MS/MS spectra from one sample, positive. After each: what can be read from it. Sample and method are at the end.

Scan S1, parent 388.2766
100.1111 / 54 (C6H14N+), 110.0703 / 20 (C5H8N3+)
114.0905 / 100 (C6H12NO+), 116.0701 / 34 (C5H10NO2+)
129.1020 / 33, 130.0855 / 67 (C6H12NO2+)
136.9739 / 18, 142.0860 / 54 (C7H12NO2+)
147.1129 / 67 (C6H15N2O2+), 149.0214 / 27 (C8H5O3+)
184.0759 / 27 (C12H10NO+), 185.1648 / 19 (C10H21N2O+)
213.0491 / 33, 214.1803 / 90 (C12H24NO2+)
229.0979 / 25, 343.2827 / 24
357.2956 / 21, 388.2809 / 32 (C19H38N3O5+ precursor)
What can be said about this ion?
Likely formula C19H37N3O5 ([M+H]+, ion C19H38N3O5+). This scan alone may not settle the call. Retention 5.6 min.
Possible structures for C19H37N3O5 [M+H]+ (probability): CCCCCC(O)CC(=O)NC(C(=O)NC(CCCCN)C(=O)O)C(C)C (in silico): 14%; not listed: 86%

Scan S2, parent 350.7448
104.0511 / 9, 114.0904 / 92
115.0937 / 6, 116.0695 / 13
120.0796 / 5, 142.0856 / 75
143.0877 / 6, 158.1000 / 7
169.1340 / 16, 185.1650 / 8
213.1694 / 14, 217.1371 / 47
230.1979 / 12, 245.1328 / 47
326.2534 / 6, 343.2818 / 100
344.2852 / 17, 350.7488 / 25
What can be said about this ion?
Fragments with one fitting formula: 116.0695 C5H10NO2+. Formula: undetermined. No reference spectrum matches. Retention 5.1 min.

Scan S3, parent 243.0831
98.0587 / 29, 103.0531 / 22 (C8H7+)
120.0798 / 38, 130.0641 / 52 (C9H8N+)
142.0639 / 29 (C10H8N+), 145.0761 / 22 (C9H9N2+ (C3H2N2O2 lost))
154.0724 / 41, 157.0750 / 48 (C10H9N2+ (C2H2N2O2 lost))
170.0717 / 24, 172.0871 / 99 (C10H10N3+ (C2HNO2 lost))
184.0874 / 19 (C11H10N3+ (CHNO2 lost)), 198.0654 / 100 (C11H8N3O+ (CH3NO lost))
199.0695 / 18, 210.1011 / 37
211.1118 / 23, 240.1476 / 27
241.1533 / 20, 243.0861 / 54 (C12H11N4O2+ precursor)
Annotation?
Tentatively lumichrome, Cc1cc2nc3[nH]c(=O)[nH]c(=O)c3nc2cc1C (C12H10N4O2, [M+H]+). This scan alone may not settle the call. Retention 5.3 min.
Possible structures for C12H10N4O2 [M+H]+ (probability): lumichrome, Cc1cc2nc3[nH]c(=O)[nH]c(=O)c3nc2cc1C: 56%; not listed: 44%

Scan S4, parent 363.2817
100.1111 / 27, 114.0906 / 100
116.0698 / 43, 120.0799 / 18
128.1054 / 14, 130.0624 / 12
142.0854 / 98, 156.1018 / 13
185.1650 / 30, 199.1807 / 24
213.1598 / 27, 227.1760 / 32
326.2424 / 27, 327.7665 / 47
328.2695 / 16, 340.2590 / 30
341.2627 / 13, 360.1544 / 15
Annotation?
Fragments with one fitting formula: 116.0698 C5H10NO2+, 100.1111 C6H14N+. Formula: undetermined. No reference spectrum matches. Retention 5.3 min.

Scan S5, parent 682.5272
116.0698 / 33 (C5H10NO2+), 120.0638 / 3 (C4H10NO3+)
142.0859 / 6 (C7H12NO2+), 196.1336 / 15 (C11H18NO2+)
197.1353 / 3, 199.1808 / 4 (C11H23N2O+)
213.1232 / 22 (C10H17N2O3+), 227.1755 / 16
230.1154 / 6, 326.2437 / 6
340.2590 / 35, 341.2651 / 4
343.2829 / 9, 439.3264 / 4 (C23H43N4O4+)
453.3400 / 15 (C24H45N4O4+), 454.3451 / 8
680.3184 / 3, 682.5315 / 100 (C34H68N9O5+ precursor)
What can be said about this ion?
Likely formula C34H67N9O5 ([M+H]+, ion C34H68N9O5+). Likely class: Carboxylic acids and derivatives. This scan alone may not settle the call. Retention 5.3 min.

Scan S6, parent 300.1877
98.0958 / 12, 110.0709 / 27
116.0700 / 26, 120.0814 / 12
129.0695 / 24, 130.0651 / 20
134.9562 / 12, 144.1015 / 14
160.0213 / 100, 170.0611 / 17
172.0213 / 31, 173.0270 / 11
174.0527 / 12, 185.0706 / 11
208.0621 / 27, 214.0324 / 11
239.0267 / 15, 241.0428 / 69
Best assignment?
Fragments with one fitting formula: 116.0700 C5H10NO2+, 98.0958 C6H12N+. Formula: undetermined. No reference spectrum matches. Retention 5.4 min.

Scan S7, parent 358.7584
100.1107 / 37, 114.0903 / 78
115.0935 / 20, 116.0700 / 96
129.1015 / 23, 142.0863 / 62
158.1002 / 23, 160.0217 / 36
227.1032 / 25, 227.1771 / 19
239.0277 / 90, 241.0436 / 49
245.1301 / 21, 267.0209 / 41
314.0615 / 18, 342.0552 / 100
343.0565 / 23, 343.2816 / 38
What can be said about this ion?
Fragments with one fitting formula: 116.0700 C5H10NO2+, 100.1107 C6H14N+. Formula: undetermined. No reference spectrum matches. Retention 5.4 min.

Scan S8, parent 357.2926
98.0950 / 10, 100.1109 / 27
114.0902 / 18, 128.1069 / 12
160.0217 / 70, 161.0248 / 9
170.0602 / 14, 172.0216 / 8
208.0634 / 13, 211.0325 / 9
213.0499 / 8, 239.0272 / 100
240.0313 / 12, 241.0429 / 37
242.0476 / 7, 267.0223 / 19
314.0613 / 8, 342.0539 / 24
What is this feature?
Fragments with one fitting formula: 100.1109 C6H14N+, 98.0950 C6H12N+. Formula: undetermined. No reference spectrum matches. Retention 5.5 min.

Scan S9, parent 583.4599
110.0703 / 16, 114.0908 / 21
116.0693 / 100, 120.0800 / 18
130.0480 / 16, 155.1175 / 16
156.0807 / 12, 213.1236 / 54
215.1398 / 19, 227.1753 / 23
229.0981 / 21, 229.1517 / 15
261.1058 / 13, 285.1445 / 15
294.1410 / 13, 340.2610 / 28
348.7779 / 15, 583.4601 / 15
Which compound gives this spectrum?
Fragments with one fitting formula: 116.0693 C5H10NO2+. Formula: undetermined. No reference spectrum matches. Retention 5.5 min.

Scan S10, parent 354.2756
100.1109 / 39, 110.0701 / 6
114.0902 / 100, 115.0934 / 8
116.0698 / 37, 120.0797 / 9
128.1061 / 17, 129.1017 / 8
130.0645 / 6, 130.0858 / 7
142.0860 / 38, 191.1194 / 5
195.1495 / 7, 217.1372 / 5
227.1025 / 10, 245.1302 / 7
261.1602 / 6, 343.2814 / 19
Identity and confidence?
Fragments with one fitting formula: 116.0698 C5H10NO2+, 100.1109 C6H14N+. Formula: undetermined. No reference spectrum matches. Retention 5.3 min.

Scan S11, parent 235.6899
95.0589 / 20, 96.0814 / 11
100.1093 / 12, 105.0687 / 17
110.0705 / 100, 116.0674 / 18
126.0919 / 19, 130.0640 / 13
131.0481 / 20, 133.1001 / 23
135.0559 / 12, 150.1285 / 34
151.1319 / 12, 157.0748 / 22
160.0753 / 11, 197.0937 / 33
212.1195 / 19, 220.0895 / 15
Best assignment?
Formula: undetermined. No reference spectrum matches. Retention 5.5 min.

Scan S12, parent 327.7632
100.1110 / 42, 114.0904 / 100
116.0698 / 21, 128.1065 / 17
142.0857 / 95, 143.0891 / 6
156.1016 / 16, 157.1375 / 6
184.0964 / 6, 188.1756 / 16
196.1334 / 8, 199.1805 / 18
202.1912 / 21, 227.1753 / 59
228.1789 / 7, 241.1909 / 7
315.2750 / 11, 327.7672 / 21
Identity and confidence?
Fragments with one fitting formula: 116.0698 C5H10NO2+, 100.1110 C6H14N+. Formula: undetermined. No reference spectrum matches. Retention 5.3 min.

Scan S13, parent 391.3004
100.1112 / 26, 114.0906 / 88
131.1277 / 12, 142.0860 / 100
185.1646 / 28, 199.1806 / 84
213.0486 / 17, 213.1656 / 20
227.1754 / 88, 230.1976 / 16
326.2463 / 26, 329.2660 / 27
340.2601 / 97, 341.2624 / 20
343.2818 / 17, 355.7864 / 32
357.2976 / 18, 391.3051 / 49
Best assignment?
Fragments with one fitting formula: 131.1277 C5H15N4+, 100.1112 C6H14N+. Formula: undetermined. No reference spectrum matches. Retention 5.6 min.

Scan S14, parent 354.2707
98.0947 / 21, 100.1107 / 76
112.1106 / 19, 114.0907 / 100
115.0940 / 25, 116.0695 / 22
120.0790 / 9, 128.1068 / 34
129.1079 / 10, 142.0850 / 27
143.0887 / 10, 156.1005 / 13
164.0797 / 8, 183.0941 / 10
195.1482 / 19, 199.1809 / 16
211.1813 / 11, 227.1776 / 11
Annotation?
Fragments with one fitting formula: 116.0695 C5H10NO2+, 112.1106 C7H14N+, 100.1107 C6H14N+, 98.0947 C6H12N+. Ranked ion formulas (unconfirmed): C19H36N3O3+, score 0.11. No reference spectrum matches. Retention 5.5 min.

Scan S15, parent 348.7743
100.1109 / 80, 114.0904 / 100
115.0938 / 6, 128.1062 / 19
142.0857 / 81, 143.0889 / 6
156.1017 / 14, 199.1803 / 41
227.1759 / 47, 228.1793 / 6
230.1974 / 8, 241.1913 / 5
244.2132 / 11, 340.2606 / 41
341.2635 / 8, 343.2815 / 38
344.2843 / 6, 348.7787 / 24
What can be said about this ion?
Fragments with one fitting formula: 100.1109 C6H14N+. Formula: undetermined. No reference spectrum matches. Retention 5.4 min.

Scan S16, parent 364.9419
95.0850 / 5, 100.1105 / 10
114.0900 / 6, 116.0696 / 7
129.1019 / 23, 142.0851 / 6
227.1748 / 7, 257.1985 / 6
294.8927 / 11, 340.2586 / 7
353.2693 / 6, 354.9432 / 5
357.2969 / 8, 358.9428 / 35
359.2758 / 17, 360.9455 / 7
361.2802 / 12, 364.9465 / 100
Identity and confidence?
Fragments with one fitting formula: 116.0696 C5H10NO2+, 100.1105 C6H14N+. Formula: undetermined. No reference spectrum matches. Retention 5.6 min.

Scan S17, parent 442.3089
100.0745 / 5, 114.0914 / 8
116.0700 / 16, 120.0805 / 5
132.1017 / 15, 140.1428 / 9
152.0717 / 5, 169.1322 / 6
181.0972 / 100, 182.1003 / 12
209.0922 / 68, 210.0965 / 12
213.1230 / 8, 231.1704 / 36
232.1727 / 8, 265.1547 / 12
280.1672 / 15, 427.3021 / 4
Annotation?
Fragments with one fitting formula: 140.1428 C9H18N+, 116.0700 C5H10NO2+. Formula: undetermined. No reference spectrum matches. Retention 5.2 min.

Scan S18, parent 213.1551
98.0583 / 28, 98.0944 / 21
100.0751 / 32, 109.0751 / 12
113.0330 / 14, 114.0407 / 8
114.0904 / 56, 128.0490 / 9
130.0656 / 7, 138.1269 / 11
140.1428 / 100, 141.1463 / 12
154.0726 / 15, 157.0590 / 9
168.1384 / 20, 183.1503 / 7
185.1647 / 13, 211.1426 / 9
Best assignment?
Fragments with one fitting formula: 140.1428 C9H18N+. Formula: undetermined. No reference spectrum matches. Retention 5.1 min.

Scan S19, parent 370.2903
114.0904 / 77 (C6H12NO+), 142.0856 / 100 (C7H12NO2+)
143.0889 / 8, 171.1491 / 9
185.1654 / 11, 188.1752 / 45
196.1338 / 7 (C11H18NO2+), 199.1802 / 20
213.1597 / 19, 220.1672 / 6
227.1753 / 59, 228.1786 / 11
276.7102 / 5, 287.2441 / 7
326.2433 / 19, 340.2592 / 59
341.2628 / 14, 370.2936 / 38 (C21H40NO4+ precursor)
Identity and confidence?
Best ion formula, uncertain: C21H40NO4+. Retention 5.5 min.

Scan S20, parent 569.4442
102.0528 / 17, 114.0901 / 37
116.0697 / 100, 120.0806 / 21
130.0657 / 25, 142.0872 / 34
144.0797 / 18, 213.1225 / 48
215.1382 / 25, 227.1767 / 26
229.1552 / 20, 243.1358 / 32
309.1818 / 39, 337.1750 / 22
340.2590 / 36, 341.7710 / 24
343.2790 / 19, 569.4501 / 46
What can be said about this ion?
Fragments with one fitting formula: 142.0872 C7H12NO2+, 116.0697 C5H10NO2+, 102.0528 C4H8NO2+. Formula: undetermined. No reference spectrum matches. Retention 5.2 min.

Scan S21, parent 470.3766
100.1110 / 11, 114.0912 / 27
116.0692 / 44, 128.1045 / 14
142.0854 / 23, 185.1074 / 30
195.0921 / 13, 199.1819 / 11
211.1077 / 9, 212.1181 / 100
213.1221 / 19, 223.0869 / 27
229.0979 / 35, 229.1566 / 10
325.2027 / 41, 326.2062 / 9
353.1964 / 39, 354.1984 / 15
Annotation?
Fragments with one fitting formula: 116.0692 C5H10NO2+, 100.1110 C6H14N+. Formula: undetermined. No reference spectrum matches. Retention 5.5 min.

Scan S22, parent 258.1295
95.0845 / 10 (C7H11+), 103.0532 / 10 (C8H7+)
106.0653 / 22 (C7H8N+), 109.0492 / 14 (C3H9O4+)
110.0696 / 51, 111.0436 / 18 (C6H7O2+)
124.0741 / 11 (C7H10NO+), 126.0901 / 16 (C7H12NO+)
128.0684 / 12 (C6H10NO2+), 130.0634 / 10 (C9H8N+)
134.9547 / 28, 148.1112 / 26 (C10H14N+)
152.0708 / 41 (C8H10NO2+), 152.1060 / 100 (C9H14NO+)
166.1230 / 52 (C10H16NO+ (C2H4O4 lost)), 194.1174 / 83 (C11H16NO2+ (CH2O2 + H2O lost))
195.1203 / 13, 212.1286 / 20 (C11H18NO3+ (CH2O2 lost))
Identity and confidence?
Best ion formula, uncertain: C12H20NO5+. This scan alone may not settle the call. Retention 5.6 min.

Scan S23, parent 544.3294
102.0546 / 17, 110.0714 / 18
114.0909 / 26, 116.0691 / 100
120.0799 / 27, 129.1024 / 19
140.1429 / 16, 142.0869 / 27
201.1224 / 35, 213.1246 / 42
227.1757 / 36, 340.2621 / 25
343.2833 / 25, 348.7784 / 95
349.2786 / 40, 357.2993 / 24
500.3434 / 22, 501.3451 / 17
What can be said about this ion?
Neutral losses: CO2 to 500.3434. Fragments with one fitting formula: 140.1429 C9H18N+, 116.0691 C5H10NO2+, 102.0546 C4H8NO2+. Formula: undetermined. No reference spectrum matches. Retention 5.4 min.

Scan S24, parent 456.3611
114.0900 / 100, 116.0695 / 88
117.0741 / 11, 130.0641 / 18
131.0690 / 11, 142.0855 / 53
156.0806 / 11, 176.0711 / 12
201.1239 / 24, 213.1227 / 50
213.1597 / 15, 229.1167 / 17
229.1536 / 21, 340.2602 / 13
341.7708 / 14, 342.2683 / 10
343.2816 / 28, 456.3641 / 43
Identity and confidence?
Fragments with one fitting formula: 116.0695 C5H10NO2+. Formula: undetermined. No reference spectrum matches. Retention 5.2 min.

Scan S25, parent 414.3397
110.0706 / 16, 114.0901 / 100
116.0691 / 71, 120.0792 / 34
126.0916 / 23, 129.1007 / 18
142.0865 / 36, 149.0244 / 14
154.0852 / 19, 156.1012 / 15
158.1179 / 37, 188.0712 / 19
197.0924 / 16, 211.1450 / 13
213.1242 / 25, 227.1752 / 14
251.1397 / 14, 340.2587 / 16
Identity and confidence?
Fragments with one fitting formula: 116.0691 C5H10NO2+. Formula: undetermined. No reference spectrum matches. Retention 5.1 min.

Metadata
Sample origin: Photorhabdus or Xenorhabdus
MS platform: impact
Preparation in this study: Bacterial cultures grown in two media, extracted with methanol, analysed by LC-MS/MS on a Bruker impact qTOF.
Run details: extract: methanol; material: bacterial culture extract; method: Bruker impact qTOF LC-MS/MS
Study: PhotoXeno Thai screen
Keywords: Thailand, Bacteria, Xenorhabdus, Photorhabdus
